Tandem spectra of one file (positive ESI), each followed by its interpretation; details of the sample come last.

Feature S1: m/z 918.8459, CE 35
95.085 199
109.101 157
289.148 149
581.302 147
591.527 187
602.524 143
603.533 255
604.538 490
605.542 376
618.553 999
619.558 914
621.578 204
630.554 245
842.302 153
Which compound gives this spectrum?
Ion formula C58H112NO6+; adduct and structure open. RT = 13.0 min

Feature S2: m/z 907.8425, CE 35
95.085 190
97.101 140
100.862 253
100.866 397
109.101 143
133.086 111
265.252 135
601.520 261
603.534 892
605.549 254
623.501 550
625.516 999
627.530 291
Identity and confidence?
Ion formula C56H111N2O6+; adduct and structure open. This ion alone may not settle the call. The spectrum may be mixed. RT = 13.0 min

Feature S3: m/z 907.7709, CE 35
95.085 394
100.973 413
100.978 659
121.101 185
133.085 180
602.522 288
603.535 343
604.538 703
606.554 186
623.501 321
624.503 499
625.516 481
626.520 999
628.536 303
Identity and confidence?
Ion formula probably C57H104NaO6+. Class: Glycerolipids. RT = 13.0 min.
Fragment ions: 623.501 C39H68NaO4+ | 603.535 C39H71O4+ | 121.101 C9H13+ | 95.085 C7H11+

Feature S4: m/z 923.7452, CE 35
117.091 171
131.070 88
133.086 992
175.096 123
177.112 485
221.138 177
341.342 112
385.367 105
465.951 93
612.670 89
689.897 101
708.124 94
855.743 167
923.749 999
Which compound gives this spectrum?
Ion formula probably C57H104KO6+. The spectrum may be mixed. RT = 13.1 min.
Fragment ions: 923.749 precursor | 855.743 C55H99O6+ loss of C2H5K | 385.367 C24H49O3+ | 341.342 C22H45O2+ | 175.096 C8H15O4+ | 131.070 C6H11O3+ | 117.091 C6H13O2+

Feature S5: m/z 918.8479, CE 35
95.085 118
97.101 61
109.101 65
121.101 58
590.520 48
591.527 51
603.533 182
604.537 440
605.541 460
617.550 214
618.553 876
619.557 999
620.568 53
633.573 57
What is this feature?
Ion formula C58H112NO6+; adduct and structure open. RT = 13.1 min

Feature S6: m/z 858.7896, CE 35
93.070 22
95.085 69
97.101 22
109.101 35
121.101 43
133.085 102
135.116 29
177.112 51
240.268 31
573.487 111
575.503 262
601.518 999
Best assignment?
Ion formula probably C55H104NO5+. RT = 13.1 min.
Fragment ions: 601.518 C39H69O4+ | 575.503 C37H67O4+ | 573.487 C37H65O4+ | 121.101 C9H13+ | 95.085 C7H11+

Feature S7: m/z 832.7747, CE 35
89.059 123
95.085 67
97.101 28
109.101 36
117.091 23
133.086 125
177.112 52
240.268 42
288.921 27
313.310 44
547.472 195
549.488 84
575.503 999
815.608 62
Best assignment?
Likely formula C53H98O5 ([M+NH4]+, ion C53H102NO5+). Class: Glycerolipids. The spectrum may be mixed. RT = 13.1 min.
Fragment ions: 575.503 C37H67O4+ | 549.488 C35H65O4+ | 547.472 C35H63O4+ | 313.310 C20H41O2+ | 240.268 C16H34N+ | 95.085 C7H11+

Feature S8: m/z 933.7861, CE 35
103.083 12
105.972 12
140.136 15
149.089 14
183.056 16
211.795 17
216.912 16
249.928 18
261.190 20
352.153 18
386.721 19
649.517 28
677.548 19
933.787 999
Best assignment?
Ion formula probably C61H105O6+. This scan alone may not settle the call. RT = 13.1 min

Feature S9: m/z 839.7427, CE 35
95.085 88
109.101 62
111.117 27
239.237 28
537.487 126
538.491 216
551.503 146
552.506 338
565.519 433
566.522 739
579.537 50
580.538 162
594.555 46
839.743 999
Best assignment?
Ion formula probably C53H100NaO5+. This ion alone may not settle the call. The spectrum may be mixed. RT = 13.1 min

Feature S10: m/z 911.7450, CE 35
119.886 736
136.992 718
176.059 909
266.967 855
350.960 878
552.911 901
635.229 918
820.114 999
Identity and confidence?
Ion formula C56H104KO6+; adduct and structure open. This ion alone may not settle the call. Much of the strong signal is not assigned to this ion. RT = 13.1 min

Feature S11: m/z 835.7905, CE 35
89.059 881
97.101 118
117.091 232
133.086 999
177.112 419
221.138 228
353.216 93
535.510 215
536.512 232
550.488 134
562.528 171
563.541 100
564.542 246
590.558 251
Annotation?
Ion formula probably C53H104NO5+. The spectrum may be mixed. RT = 13.1 min

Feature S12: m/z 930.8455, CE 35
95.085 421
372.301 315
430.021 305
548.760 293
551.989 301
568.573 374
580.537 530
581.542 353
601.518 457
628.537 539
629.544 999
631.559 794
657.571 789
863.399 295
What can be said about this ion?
Ion formula C59H112NO6+; adduct and structure open. RT = 13.1 min

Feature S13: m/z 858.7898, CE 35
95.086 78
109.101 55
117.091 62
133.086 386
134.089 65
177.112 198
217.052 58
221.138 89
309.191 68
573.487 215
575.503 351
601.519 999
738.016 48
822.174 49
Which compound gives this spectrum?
Ion formula probably C55H104NO5+. The spectrum may be mixed. RT = 13.1 min.
Fragment ions: 601.519 C39H69O4+ | 575.503 C37H67O4+ | 573.487 C37H65O4+ | 117.091 C6H13O2+ | 109.101 C8H13+ | 95.086 C7H11+

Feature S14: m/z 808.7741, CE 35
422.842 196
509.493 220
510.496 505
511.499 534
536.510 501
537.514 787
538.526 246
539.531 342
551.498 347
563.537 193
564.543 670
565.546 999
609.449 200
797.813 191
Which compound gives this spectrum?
Ion formula C51H102NO5+; adduct and structure open. This scan alone may not settle the call. RT = 13.2 min

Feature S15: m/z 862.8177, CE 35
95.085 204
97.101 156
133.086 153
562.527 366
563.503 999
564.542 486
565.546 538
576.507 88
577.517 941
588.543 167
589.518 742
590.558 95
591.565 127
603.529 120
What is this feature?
Ion formula probably C55H108NO5+. This scan alone may not settle the call. RT = 13.2 min

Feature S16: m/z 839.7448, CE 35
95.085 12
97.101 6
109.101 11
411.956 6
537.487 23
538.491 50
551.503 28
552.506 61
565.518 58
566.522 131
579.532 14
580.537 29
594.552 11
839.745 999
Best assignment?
Ion formula C53H100NaO5+; adduct and structure open. This ion alone may not settle the call. RT = 13.2 min

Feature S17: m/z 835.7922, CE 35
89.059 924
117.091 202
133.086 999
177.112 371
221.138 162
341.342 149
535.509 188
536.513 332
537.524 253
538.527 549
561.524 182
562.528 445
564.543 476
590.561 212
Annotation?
Ion formula probably C53H104NO5+. The spectrum may be mixed. RT = 13.2 min

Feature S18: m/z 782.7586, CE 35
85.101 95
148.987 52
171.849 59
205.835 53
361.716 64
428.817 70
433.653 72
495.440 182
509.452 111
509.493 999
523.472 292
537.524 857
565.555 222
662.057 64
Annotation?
Ion formula probably C49H100NO5+. RT = 13.2 min.
Fragment ions: 565.555 C37H73O3+ | 537.524 C35H69O3+ | 509.493 C33H65O3+ | 85.101 C6H13+

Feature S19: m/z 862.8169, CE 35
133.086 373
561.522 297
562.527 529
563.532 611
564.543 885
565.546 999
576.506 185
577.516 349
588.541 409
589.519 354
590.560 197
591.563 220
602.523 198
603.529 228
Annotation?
Ion formula probably C55H108NO5+. This scan alone may not settle the call. RT = 13.2 min

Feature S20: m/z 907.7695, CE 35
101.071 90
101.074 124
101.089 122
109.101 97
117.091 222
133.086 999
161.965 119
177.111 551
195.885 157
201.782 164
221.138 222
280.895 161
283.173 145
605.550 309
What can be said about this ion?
Ion formula probably C57H104NaO6+. RT = 13.2 min.
Fragment ions: 605.550 C39H73O4+ | 117.091 C6H13O2+ | 109.101 C8H13+

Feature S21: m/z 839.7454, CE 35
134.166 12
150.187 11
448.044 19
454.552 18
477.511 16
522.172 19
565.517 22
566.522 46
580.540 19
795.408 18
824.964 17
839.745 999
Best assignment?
Ion formula C53H100NaO5+; adduct and structure open. This ion alone may not settle the call. RT = 13.3 min

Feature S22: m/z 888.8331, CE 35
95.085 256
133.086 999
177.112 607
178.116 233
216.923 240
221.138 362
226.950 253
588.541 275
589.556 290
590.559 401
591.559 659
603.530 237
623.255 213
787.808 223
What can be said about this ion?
Ion formula probably C57H110NO5+. This scan alone may not settle the call. The spectrum may be mixed. RT = 13.3 min.
Fragment ions: 589.556 C39H73O3+ | 95.085 C7H11+

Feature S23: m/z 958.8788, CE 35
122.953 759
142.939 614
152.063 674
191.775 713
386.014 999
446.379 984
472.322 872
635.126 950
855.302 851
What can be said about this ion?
Ion formula probably C61H116NO6+. Much of the strong signal is not assigned to this ion. RT = 13.3 min

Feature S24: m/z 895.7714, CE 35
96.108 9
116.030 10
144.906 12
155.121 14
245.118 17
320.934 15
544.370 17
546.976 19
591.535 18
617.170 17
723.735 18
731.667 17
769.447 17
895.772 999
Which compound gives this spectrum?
Ion formula C56H104NaO6+; adduct and structure open. This ion alone may not settle the call. RT = 13.3 min

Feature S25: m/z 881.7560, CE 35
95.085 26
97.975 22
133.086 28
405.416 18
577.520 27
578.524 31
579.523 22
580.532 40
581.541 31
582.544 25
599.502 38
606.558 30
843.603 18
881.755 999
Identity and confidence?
Ion formula probably C57H101O6+. This scan alone may not settle the call. The spectrum may be mixed. RT = 13.3 min

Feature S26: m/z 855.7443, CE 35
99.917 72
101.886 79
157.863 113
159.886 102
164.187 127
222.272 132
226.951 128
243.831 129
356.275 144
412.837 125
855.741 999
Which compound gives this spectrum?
Ion formula probably C55H99O6+. This scan alone may not settle the call. RT = 13.3 min

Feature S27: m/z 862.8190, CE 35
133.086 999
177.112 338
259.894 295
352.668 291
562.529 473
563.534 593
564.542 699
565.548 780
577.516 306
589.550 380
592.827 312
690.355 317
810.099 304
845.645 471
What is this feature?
Ion formula probably C55H108NO5+. This scan alone may not settle the call. The spectrum may be mixed. RT = 13.3 min

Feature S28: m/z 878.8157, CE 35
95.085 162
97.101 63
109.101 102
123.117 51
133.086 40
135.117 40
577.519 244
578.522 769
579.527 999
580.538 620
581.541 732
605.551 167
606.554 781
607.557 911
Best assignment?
Ion formula C55H108NO6+; adduct and structure open. RT = 13.3 min

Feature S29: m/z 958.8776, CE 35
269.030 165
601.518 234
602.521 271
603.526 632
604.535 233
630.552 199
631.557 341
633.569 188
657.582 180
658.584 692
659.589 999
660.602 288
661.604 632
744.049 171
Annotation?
Ion formula C61H116NO6+; adduct and structure open. This scan alone may not settle the call. RT = 13.4 min

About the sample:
MS platform: Obitrap ID-X Tribrid
Method: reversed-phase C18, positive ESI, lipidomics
Run type: pooled QC
Run details: material: Bone
Study: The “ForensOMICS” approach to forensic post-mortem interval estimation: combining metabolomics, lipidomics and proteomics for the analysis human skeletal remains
